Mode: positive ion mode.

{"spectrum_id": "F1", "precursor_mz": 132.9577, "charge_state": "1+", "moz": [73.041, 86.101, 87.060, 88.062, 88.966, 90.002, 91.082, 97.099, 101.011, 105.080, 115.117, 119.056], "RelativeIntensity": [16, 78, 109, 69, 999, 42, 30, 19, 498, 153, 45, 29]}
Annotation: Reads as inorganic or metal-containing ion. A better scan would help confirm this. (p = 0.72). RT 9.1 min.

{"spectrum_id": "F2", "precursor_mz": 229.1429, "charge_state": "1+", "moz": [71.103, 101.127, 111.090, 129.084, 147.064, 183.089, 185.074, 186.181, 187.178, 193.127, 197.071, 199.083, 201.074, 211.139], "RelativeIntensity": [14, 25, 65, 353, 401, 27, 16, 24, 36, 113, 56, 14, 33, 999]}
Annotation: Tentative composition C12H21O4+. A better scan would help confirm this. Much of the strong signal is not assigned to this ion. RT 9.1 min.

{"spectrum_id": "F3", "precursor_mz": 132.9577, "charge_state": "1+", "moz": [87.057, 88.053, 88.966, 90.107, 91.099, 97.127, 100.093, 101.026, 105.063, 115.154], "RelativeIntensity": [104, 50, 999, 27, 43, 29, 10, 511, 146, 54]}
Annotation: Reads as inorganic or metal-containing ion. A better scan would help confirm this. (p = 0.76). RT 9.1 min.

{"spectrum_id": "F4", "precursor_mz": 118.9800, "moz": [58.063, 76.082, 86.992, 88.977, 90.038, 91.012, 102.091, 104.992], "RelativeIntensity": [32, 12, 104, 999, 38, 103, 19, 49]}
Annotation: Reads as inorganic or metal-containing ion. A better scan would help confirm this. (p = 0.78). RT 9.1 min.

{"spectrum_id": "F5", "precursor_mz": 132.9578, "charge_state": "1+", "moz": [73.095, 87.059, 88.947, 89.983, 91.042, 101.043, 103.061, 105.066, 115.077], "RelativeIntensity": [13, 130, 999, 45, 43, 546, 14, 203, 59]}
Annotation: Reads as inorganic or metal-containing ion. A better scan would help confirm this. (p = 0.69). RT 9.1 min.

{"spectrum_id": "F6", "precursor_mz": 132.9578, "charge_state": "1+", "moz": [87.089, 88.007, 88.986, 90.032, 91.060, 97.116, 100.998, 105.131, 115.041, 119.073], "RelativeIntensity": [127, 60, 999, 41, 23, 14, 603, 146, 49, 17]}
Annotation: Reads as inorganic or metal-containing ion. A better scan would help confirm this. (p = 0.72). RT 9.1 min.

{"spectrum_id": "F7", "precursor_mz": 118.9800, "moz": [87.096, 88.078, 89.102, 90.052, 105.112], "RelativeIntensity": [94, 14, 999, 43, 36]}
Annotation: Reads as inorganic or metal-containing ion. A better scan would help confirm this. (p = 0.78). RT 9.1 min.

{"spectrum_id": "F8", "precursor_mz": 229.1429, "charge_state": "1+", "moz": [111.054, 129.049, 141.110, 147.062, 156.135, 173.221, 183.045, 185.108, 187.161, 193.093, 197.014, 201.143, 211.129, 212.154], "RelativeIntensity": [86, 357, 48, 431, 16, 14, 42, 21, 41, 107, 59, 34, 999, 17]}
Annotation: Tentative composition C12H21O4+. A better scan would help confirm this. RT 9.1 min.

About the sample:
Acquired on: LTQ Orbitrap Velos (Thermo Scientific)
Study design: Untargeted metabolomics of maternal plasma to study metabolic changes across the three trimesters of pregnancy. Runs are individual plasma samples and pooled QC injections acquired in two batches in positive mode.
Run details: run type: pooled QC
Title: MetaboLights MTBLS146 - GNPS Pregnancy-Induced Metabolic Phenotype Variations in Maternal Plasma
Keywords: Homo sapiens
